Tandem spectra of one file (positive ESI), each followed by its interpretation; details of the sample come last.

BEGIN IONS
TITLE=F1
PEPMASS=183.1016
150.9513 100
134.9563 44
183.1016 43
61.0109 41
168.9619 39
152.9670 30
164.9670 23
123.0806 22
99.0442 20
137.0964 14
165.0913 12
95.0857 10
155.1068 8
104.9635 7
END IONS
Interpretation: Tentative composition C10H15O3+. Some main peaks are unassigned, so the spectrum may be mixed. RT 10.6 min.

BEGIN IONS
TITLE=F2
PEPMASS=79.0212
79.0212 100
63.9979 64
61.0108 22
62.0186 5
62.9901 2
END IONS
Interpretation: Best structure, with high confidence: Dimethyl sulfoxide, C[S+](C)[O-] (C2H6OS, [M+H]+). Confidence 0.90. RT 10.7 min.
Structure candidates for C2H6OS [M+H]+, most likely first: Dimethyl sulfoxide, C[S+](C)[O-]: 90%; none of these: 10%
Assigned peaks: 61.0108 C2H5S+ (loss of H2O); 79.0212 C2H7OS+ (precursor)

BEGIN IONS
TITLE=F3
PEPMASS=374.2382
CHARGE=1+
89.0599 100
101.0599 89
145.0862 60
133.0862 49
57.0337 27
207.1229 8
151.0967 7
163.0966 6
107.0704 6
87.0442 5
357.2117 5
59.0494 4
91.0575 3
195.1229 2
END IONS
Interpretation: Tentatively 1,3-bis[2-[2-(2-hydroxyethoxy)ethoxy]ethoxy]propan-2-ol, OCCOCCOCCOCC(O)COCCOCCOCCO or a related isomer (C15H32O9, [M+NH4]+). Class: Glycerolipids. Confidence 0.51. RT 10.7 min.
Structure candidates for C15H32O9 [M+NH4]+, most likely first: 1,3-bis[2-[2-(2-hydroxyethoxy)ethoxy]ethoxy]propan-2-ol, OCCOCCOCCOCC(O)COCCOCCOCCO: 32%; OCCOCCOCC(COCCOCCO)OCCOCCO: 7%; OCCOCCOCCOCCOCCOCCOCC(O)CO: 4%; none of these: 57%
Assigned peaks: 57.0337 C3H5O+; 87.0442 C4H7O2+; 89.0599 C4H9O2+; 101.0599 C5H9O2+; 107.0704 C4H11O3+; 133.0862 C6H13O3+; 145.0862 C7H13O3+; 151.0967 C6H15O4+; 163.0966 C7H15O4+; 357.2117 C15H33O9+ (loss of NH3)

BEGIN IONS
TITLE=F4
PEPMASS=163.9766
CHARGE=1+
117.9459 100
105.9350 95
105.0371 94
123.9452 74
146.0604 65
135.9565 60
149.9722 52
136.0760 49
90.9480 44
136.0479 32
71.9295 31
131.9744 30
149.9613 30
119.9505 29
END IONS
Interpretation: Reads as inorganic or metal-containing ion. Confidence 0.80. RT 10.7 min.

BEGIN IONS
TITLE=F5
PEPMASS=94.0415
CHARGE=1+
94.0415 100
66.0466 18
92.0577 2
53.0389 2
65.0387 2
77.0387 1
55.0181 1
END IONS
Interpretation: Mass differences fit CO to 66.0466. Low-mass fragments fit 65.0387 C5H5+, 53.0389 C4H5+. No confident formula. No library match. RT 10.7 min.

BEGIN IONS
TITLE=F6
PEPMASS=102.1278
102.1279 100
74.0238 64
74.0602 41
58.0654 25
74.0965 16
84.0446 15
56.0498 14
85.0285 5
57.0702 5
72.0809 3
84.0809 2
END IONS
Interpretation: Likely formula C6H15N ([M+H]+, ion C6H16N+). RT 10.8 min.

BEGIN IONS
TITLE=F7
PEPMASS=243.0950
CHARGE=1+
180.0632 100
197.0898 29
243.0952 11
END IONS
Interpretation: [M+H]+ of C8H13F3N2O3; best candidate, uncertain: N(6)-trifluoroacetyl-lysine, NC(CCCCNC(=O)C(F)(F)F)C(=O)O. Class: Carboxylic acids and derivatives. Confidence 0.64. RT 10.8 min.
Structure candidates for C8H13F3N2O3 [M+H]+, most likely first: N(6)-trifluoroacetyl-lysine, NC(CCCCNC(=O)C(F)(F)F)C(=O)O: 64%; none of these: 36%
Assigned peaks: 180.0632 C7H9F3NO+ (loss of CH5NO2); 197.0898 C7H12F3N2O+ (loss of CH2O2); 243.0952 C8H14F3N2O3+ (precursor)

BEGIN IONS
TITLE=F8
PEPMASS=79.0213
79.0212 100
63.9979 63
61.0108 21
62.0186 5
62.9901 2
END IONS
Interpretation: Best structure, with high confidence: Dimethyl sulfoxide, C[S+](C)[O-] (C2H6OS, [M+H]+). Confidence 0.90. RT 10.8 min.
Structure candidates for C2H6OS [M+H]+, most likely first: Dimethyl sulfoxide, C[S+](C)[O-]: 90%; none of these: 10%
Assigned peaks: 61.0108 C2H5S+ (loss of H2O); 79.0212 C2H7OS+ (precursor)

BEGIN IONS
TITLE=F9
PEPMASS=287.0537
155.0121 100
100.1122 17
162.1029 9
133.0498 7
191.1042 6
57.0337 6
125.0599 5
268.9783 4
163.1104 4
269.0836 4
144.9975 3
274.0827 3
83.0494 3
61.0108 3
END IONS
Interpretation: [M+H]+ of C10H11ClN4O4, probably 6-Chloropurine riboside, OCC1OC(n2cnc3c(Cl)ncnc32)C(O)C1O. Confidence 0.79. RT 10.8 min.
Structure candidates for C10H11ClN4O4 [M+H]+, most likely first: 6-Chloropurine riboside, OCC1OC(n2cnc3c(Cl)ncnc32)C(O)C1O: 79%; none of these: 21%
Assigned peaks: 57.0337 C3H5O+; 133.0498 C5H9O4+ (piece *C1OC(CO)C(O)C1O); 155.0121 C5H4ClN4+ (piece *n1cnc2c(Cl)ncnc21); 162.1029 C9H12N3+ (loss of CClNO4)

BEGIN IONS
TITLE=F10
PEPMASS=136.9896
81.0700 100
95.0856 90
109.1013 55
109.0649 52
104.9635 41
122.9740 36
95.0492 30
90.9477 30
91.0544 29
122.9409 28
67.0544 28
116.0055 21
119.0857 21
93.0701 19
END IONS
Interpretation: Mass differences fit CH4O to 104.9635, C2H6O to 90.9477. No confident formula. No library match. RT 10.9 min.

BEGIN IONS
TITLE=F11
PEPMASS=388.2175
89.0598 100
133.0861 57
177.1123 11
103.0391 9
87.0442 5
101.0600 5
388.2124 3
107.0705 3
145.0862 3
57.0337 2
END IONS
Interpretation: Tentative composition C15H34NO10+. Another ion of the same compound would help confirm this. Confidence 0.72. RT 10.9 min.
Assigned peaks: 87.0442 C4H7O2+; 89.0598 C4H9O2+; 101.0600 C5H9O2+; 103.0391 C4H7O3+; 133.0861 C6H13O3+; 177.1123 C8H17O4+

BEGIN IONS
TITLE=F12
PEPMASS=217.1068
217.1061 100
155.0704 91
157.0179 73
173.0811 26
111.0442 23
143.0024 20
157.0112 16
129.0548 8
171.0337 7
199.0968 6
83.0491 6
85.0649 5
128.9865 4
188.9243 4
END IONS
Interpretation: Likely formula C10H16O5 ([M+H]+, ion C10H17O5+). A better scan would help confirm this. Confidence 0.75. RT 10.9 min.
Structure candidates, most likely first: Lactone G (AA-DEG), O=C1CCCCC(=O)OCCOCCO1 as [M+H]+: 17%; bis(2-hydroxyethyl) hexanedioate, O=C(CCCCC(=O)OCCO)OCCO as [M+H-H2O]+: 5%; none of these: 78%
Assigned peaks: 83.0491 C5H7O+ (loss of C5H10O4); 85.0649 C5H9O+ (loss of C5H8O4); 111.0442 C6H7O2+ (loss of C4H10O3); 129.0548 C6H9O3+ (loss of C4H8O2); 155.0704 C8H11O3+ (loss of C2H6O2); 173.0811 C8H13O4+ (loss of C2H4O); 199.0968 C10H15O4+ (loss of H2O); 217.1061 C10H17O5+ (precursor)

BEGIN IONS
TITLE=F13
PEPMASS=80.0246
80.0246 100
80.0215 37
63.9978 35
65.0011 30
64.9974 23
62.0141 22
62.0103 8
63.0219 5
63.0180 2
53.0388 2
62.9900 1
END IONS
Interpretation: Ion formula C2H7OS+; adduct and structure open. The selected precursor is its M+1 isotope peak. RT 10.9 min.

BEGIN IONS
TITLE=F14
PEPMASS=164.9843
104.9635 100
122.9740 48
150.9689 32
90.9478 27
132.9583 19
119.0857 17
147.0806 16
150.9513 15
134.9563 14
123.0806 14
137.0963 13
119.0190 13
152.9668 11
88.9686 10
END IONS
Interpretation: Reads as iron adduct ion (FeC3H9O4+). Confidence 0.97. RT 10.9 min.

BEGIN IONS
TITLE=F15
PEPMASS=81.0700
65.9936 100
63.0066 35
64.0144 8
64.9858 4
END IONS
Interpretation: Tentative composition C6H9+. May be an in-source fragment. RT 10.9 min.

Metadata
MS platform: Q Exactive HF
Preparation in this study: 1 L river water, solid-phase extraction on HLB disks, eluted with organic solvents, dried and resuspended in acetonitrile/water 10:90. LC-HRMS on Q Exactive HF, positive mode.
Run details: material: river surface water; method: LC-HRMS Q Exactive HF, positive mode; extract: solid-phase extraction (HLB disk), acetonitrile/water 10:90; setting: river, Luxembourg monitoring
Dataset: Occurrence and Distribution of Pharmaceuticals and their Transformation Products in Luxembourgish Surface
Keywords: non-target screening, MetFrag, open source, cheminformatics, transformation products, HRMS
